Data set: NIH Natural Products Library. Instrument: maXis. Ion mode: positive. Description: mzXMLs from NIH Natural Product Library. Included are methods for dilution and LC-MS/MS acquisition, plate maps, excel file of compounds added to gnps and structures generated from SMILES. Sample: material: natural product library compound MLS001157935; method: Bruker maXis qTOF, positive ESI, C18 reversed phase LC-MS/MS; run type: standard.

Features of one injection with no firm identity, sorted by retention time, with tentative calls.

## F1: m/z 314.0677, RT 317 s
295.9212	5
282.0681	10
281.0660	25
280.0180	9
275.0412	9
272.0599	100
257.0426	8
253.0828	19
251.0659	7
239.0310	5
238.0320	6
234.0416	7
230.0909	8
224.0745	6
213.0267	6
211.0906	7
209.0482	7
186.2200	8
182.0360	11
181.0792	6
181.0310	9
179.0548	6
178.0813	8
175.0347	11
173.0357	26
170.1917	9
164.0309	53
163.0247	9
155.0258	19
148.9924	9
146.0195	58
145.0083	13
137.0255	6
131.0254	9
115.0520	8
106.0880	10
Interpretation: Precursor loses C2H2O to 272.0599. Low-mass fragments fit 106.0880 C4H12NO2+.

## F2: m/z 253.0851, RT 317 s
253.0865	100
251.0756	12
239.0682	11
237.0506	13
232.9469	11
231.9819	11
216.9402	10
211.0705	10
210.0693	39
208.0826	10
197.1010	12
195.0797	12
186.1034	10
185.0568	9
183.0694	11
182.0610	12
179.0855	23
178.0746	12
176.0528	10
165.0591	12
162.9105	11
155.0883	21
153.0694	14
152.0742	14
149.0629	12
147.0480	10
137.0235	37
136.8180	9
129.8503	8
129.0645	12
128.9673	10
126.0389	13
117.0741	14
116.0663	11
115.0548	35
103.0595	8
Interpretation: Tentative composition C16H13O3+.

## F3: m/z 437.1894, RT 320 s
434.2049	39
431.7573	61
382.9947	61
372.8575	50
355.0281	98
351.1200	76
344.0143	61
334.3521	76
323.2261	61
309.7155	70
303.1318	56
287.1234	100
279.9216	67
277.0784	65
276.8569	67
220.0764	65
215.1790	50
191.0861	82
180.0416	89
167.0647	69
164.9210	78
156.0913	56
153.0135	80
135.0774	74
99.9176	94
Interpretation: Tentative composition C24H30NaO6+. A better scan would help confirm this. Much of the strong signal is not assigned to this ion.

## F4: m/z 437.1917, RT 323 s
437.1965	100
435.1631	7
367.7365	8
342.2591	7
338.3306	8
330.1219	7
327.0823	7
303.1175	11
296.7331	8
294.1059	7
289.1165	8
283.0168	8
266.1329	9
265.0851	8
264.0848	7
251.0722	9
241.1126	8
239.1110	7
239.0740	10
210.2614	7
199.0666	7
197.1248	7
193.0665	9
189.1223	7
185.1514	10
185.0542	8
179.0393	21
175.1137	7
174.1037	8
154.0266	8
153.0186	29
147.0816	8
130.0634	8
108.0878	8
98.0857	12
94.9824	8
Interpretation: Tentative composition C24H30NaO6+. A better scan would help confirm this.

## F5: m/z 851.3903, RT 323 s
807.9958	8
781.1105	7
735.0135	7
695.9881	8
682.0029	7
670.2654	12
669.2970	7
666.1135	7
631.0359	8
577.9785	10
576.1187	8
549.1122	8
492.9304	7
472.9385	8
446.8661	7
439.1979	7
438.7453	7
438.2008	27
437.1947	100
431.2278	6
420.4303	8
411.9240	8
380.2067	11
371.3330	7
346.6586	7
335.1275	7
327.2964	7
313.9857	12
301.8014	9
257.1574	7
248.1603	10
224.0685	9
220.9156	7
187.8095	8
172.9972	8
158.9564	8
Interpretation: Tentative composition C48H60NaO12+. A better scan would help confirm this. (p = 0.77).
Possible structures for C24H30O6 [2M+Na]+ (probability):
  0.30 Eplerenone, COC(=O)C1CC2=CC(=O)CCC2(C)C23OC2CC2(C)C(CCC24CCC(=O)O4)C13
  0.70 not listed
Peaks:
  549.1122 = C30H22NaO9+
  257.1574 = C17H21O2+

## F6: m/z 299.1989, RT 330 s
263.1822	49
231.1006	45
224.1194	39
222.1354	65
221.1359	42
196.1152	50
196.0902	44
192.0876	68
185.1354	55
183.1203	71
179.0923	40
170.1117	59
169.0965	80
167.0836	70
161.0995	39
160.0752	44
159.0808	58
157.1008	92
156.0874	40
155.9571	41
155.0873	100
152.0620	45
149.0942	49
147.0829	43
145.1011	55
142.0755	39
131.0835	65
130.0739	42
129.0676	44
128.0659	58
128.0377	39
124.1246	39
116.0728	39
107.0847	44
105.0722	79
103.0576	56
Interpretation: Tentative composition C20H27O2+. Much of the strong signal is not assigned to this ion.

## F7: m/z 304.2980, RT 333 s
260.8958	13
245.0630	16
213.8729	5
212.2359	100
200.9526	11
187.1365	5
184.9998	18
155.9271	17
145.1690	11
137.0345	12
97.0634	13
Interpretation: [M]+ of C21H38N; a weak lead is Benzododecinium, CCCCCCCCCCCC[N+](C)(C)Cc1ccccc1 or something close to it.

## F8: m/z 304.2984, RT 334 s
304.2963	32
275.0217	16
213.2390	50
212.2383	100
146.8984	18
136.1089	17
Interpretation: The ion is C21H38N+.

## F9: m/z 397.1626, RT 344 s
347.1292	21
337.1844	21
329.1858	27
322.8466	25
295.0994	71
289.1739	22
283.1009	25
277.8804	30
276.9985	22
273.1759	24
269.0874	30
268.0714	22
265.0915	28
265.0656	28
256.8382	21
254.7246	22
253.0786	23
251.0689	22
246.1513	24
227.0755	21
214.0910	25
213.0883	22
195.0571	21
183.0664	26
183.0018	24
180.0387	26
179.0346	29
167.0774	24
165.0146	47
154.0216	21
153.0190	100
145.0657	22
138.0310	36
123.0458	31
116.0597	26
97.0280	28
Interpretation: Tentative formulas, best first: C15H29N2O8S+ (score 0.10, explains 86%).

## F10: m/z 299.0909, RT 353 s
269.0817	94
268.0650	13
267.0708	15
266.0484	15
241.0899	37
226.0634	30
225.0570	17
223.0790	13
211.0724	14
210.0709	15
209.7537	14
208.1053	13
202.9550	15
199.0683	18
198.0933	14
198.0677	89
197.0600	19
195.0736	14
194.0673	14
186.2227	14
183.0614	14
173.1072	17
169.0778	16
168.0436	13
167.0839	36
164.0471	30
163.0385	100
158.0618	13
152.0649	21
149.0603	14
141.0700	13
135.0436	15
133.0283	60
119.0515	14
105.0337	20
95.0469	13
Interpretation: Tentative composition C17H15O5+. (p = 0.84).
Possible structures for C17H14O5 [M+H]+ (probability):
  0.15 methyl [(1-methyl-6-oxo-6H-benzo[c]chromen-3-yl)oxy]acetate, COC(=O)COc1cc(C)c2c(c1)oc(=O)c1ccccc12
  0.05 methyl 2-(4-methyl-6-oxobenzo[c]chromen-3-yl)oxyacetate, COC(=O)COc1ccc2c(oc(=O)c3ccccc32)c1C
  0.04 methyl 4-(4-methoxycarbonylbenzoyl)benzoate, COC(=O)c1ccc(C(=O)c2ccc(C(=O)OC)cc2)cc1
  0.76 not listed
Peaks:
  269.0817 = C16H13O4+ (loss of CH2O)
  225.0570 = C14H9O3+ (loss of C3H6O2)
  197.0600 = C13H9O2+ (loss of C4H6O3)
  163.0385 = C9H7O3+ (loss of C8H8O2)
  149.0603 = C9H9O2+ (loss of C8H6O3)
  141.0700 = C11H9+ (loss of C6H6O5)
  135.0436 = C8H7O2+ (loss of C9H8O3)
  133.0283 = C8H5O2+ (loss of C9H10O3)
  105.0337 = C7H5O+ (loss of C10H10O4)

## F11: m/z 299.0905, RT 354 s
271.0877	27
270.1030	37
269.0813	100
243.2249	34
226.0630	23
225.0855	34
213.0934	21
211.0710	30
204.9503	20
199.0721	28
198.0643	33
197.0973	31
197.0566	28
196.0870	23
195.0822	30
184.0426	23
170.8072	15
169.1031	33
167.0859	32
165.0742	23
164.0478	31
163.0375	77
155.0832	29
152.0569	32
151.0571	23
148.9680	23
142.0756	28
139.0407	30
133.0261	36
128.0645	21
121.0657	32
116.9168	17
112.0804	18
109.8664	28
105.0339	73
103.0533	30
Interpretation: Tentative composition C17H15O5+. A better scan would help confirm this.

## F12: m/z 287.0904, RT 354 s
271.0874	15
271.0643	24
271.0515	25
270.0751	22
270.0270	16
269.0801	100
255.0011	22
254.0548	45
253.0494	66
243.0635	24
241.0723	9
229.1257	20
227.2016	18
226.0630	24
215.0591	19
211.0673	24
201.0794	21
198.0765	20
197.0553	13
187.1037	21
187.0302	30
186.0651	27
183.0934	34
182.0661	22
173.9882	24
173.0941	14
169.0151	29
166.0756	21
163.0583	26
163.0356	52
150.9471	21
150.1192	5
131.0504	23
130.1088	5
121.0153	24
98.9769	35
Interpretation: Tentative composition C16H15O5+. Much of the strong signal is not assigned to this ion.

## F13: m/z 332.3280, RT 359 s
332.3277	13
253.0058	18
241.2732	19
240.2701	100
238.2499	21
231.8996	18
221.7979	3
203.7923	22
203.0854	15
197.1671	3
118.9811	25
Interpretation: [M]+ of C23H42N; a weak lead is Benzyl-dimethyl-tetradecylammonium, CCCCCCCCCCCCCC[N+](C)(C)Cc1ccccc1 or something close to it. Much of the strong signal is not assigned to this ion.

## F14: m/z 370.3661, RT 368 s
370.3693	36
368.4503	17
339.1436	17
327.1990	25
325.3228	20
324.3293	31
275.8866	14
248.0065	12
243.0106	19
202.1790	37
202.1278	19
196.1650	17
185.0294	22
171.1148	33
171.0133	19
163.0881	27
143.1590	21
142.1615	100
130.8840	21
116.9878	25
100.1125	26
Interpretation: Tentative composition C23H48NO2+. A better scan would help confirm this. Much of the strong signal is not assigned to this ion.

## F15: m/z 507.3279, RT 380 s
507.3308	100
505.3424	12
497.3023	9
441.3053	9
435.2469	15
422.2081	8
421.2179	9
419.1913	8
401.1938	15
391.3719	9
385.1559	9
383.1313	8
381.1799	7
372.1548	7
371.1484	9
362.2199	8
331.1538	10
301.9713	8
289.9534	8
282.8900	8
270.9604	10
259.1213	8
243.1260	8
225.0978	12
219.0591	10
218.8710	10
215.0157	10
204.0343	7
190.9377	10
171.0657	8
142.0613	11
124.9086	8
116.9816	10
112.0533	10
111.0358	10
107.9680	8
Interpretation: Tentative composition C29H47O7+. A better scan would help confirm this.

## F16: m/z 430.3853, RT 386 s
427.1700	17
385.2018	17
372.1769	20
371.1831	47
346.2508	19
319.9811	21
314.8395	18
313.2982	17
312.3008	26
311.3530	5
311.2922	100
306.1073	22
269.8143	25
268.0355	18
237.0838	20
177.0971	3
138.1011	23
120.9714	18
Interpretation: Tentative composition C25H52NO4+. A better scan would help confirm this.
